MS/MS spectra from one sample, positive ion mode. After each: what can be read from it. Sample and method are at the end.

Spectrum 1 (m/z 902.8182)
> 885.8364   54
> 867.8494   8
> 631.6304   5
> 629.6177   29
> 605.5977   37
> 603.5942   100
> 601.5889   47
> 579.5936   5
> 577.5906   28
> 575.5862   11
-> The ion is C57H108NO6+. A better scan would help confirm this. Elutes at 4259 s.

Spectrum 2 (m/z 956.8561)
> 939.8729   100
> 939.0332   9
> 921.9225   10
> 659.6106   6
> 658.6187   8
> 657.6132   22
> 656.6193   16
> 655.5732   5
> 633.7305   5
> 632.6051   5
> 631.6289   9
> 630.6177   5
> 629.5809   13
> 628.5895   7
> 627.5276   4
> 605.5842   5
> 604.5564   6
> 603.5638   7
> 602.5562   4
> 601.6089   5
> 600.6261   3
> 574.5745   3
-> Ion formula probably C61H112NO6+. What was isolated is the M+2 isotope of that ion. Elutes at 4260 s.

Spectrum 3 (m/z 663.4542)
> 551.3284   15 C34H48O4P+
> 495.2660   100 C30H40O4P+
> 439.2033   54 C26H32O4P+
> 383.1413   12 C22H24O4P+
-> Likely Tris(2,4-di-tert-butylphenyl)phosphate, CC(C)(C)c1ccc(OP(=O)(Oc2ccc(C(C)(C)C)cc2C(C)(C)C)Oc2ccc(C(C)(C)C)cc2C(C)(C)C)c(C(C)(C)C)c1 or a close isomer (C42H63O4P, [M+H]+). Likely class: Organic phosphoric acids and derivatives. (p = 0.83). Elutes at 4261 s.
Candidates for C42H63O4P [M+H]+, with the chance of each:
  Tris(2,4-di-tert-butylphenyl)phosphate, CC(C)(C)c1ccc(OP(=O)(Oc2ccc(C(C)(C)C)cc2C(C)(C)C)Oc2ccc(C(C)(C)C)cc2C(C)(C)C)c(C(C)(C)C)c1, p=0.43
  tris(3,5-ditert-butylphenyl) phosphate, CC(C)(C)c1cc(OP(=O)(Oc2cc(C(C)(C)C)cc(C(C)(C)C)c2)Oc2cc(C(C)(C)C)cc(C(C)(C)C)c2)cc(C(C)(C)C)c1, p=0.03
  other, p=0.54

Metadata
Source: Homo sapiens
Acquired on: LTQ Orbitrap Velos
Method: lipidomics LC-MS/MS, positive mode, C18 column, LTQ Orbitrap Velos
Strain: Calu-3
Extract: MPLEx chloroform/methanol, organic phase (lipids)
Material: cultured lung cells, lipid extract
Treatment: mock infection
Time: 7 h
Dataset: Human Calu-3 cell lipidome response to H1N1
Tags: omics, lipidomics, H7N9
Accession: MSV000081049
